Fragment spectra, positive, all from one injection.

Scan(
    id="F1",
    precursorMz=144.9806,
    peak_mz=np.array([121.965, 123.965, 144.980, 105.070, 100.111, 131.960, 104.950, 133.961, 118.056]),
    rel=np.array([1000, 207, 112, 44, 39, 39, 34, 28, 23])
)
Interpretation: Likely inorganic or metal-containing ion. This scan alone may not settle the call. (p = 0.77). Retention time: 9.2 min.

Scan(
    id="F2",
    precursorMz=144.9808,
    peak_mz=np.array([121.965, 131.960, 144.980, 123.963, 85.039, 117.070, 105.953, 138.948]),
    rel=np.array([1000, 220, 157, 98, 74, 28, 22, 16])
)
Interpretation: Likely inorganic or metal-containing ion. This scan alone may not settle the call. (p = 0.78). Retention time: 9.7 min.

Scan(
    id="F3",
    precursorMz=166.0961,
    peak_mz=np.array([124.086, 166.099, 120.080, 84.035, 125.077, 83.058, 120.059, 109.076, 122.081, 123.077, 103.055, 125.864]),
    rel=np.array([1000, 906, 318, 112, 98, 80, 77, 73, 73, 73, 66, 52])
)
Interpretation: Losses from the precursor: C2H2O to 124.086. Low-mass fragments fit 122.081 C4H12NO3+, 109.076 C6H9N2+. Formula candidates: C8H12N3O+ (58% of fragment height). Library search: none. Retention time: 9.4 min.

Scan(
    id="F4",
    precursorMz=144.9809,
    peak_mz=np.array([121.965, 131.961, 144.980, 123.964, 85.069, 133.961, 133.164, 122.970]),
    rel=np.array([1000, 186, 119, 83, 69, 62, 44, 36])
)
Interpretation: Likely inorganic or metal-containing ion. This scan alone may not settle the call. (p = 0.77). Retention time: 9.7 min.

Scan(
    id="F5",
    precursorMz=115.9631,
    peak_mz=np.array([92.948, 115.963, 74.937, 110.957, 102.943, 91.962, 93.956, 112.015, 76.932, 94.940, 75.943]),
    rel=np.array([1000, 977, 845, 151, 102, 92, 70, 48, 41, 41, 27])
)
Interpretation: Likely inorganic or metal-containing ion. (p = 0.80). Retention time: 10.0 min.

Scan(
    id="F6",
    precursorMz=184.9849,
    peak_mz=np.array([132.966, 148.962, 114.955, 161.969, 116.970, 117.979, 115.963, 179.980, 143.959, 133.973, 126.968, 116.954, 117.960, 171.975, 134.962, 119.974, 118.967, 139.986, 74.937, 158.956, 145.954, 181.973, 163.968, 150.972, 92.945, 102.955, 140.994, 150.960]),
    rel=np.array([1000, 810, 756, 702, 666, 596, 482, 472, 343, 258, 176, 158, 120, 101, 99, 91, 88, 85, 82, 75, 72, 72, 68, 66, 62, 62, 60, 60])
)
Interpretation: Likely inorganic or metal-containing ion. (p = 0.80). Retention time: 10.0 min.

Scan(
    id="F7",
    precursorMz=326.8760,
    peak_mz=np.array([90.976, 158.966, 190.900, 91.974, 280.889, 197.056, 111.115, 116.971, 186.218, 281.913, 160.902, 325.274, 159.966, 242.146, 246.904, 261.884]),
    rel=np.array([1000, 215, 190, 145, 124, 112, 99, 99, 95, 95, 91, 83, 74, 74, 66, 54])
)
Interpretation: Probably not a sample metabolite as such: salt cluster ion, C2H6O6Cl2Na4K+. This scan alone may not settle the call. (p = 0.92). Retention time: 9.9 min.

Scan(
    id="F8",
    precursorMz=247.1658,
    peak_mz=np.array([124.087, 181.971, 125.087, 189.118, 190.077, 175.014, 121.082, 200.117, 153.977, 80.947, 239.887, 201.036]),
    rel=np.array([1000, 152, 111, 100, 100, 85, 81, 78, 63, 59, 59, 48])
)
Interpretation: Ion formula C12H19N6+; adduct and structure open. This scan alone may not settle the call. (p = 0.97). Retention time: 8.8 min.
Fragment ions: m/z 124.087 C6H10N3+ (C6H9N3 lost)

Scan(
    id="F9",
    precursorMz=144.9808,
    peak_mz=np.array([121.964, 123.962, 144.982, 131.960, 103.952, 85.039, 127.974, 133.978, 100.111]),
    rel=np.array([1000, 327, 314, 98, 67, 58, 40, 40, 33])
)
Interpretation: Likely inorganic or metal-containing ion. (p = 0.80). Retention time: 8.7 min.

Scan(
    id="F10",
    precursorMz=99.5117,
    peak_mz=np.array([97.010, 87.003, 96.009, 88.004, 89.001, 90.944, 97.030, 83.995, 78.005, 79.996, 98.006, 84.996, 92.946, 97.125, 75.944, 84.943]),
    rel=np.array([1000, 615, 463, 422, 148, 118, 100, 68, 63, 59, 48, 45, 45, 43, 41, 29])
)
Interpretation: No formula scored well. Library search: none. Retention time: 10.0 min.

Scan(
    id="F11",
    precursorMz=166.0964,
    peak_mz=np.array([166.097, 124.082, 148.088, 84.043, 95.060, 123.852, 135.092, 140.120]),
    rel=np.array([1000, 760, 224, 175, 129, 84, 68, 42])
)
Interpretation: Ion C8H12N3O+, likely [M+H]+ of C8H11N3O; structure open. Retention time: 9.4 min.

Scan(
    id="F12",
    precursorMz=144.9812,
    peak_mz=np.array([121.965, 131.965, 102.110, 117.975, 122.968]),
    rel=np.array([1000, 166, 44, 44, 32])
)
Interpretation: Likely inorganic or metal-containing ion. (p = 0.80). Retention time: 9.2 min.

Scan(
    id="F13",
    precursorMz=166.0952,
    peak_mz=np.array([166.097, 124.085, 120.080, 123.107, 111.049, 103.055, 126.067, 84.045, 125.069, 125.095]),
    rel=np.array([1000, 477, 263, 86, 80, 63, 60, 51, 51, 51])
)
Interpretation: Ion C8H12N3O+, likely [M+H]+ of C8H11N3O; structure open. (p = 0.84). Retention time: 9.4 min.
Fragment ions: m/z 84.045 C4H6NO+ (C4H6N2 lost); m/z 124.085 C6H10N3+ (C2H2O lost); m/z 125.069 C6H9N2O+ (C2H3N lost); m/z 126.067 C5H8N3O+ (C3H4 lost); m/z 166.097 C8H12N3O+ (precursor)

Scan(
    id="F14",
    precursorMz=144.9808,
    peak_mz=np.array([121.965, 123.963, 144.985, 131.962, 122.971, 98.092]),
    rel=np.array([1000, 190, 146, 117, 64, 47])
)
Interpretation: Likely inorganic or metal-containing ion. This scan alone may not settle the call. (p = 0.78). Retention time: 8.6 min.

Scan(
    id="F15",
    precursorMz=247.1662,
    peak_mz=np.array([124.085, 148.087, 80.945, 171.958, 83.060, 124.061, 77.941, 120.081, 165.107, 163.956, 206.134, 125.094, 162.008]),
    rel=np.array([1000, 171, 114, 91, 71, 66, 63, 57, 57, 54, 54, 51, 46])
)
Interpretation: Tentative composition C12H19N6+. (p = 0.74). Retention time: 9.9 min.
Fragment ions: m/z 83.060 C4H7N2+ (C8H12N4 lost); m/z 120.081 C8H10N+ (C4H9N5 lost); m/z 124.085 C6H10N3+ (C6H9N3 lost); m/z 148.087 C8H10N3+ (C4H9N3 lost)

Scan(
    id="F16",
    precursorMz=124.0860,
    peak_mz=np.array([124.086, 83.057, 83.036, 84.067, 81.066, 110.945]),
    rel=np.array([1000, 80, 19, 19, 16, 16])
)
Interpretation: Ion formula C6H10N3+; adduct and structure open. This scan alone may not settle the call. Retention time: 9.7 min.

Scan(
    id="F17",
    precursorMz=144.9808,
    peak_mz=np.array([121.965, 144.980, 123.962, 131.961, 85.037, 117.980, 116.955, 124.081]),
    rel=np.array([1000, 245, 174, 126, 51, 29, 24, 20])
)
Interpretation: Likely inorganic or metal-containing ion. (p = 0.80). Retention time: 9.2 min.

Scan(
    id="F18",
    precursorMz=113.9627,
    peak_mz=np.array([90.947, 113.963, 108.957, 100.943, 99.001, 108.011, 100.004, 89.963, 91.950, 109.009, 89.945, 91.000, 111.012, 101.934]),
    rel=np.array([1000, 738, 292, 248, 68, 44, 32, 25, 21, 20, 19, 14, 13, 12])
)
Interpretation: Probably not a sample metabolite as such: iron adduct ion, FeC2H4NO+. This scan alone may not settle the call. (p = 0.93). Retention time: 10.1 min.

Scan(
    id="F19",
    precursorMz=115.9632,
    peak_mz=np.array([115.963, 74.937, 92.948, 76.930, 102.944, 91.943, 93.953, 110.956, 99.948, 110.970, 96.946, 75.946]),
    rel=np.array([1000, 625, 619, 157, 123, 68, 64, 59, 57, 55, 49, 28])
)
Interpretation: Likely inorganic or metal-containing ion. (p = 0.80). Retention time: 10.1 min.

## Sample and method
Organism: Escherichia coli
Acquired on: maXis 4G
Material: culture supernatant
Extract: solid-phase extraction, methanol eluate
Medium: tryptic soy broth
Title: AMG Bloom Attack
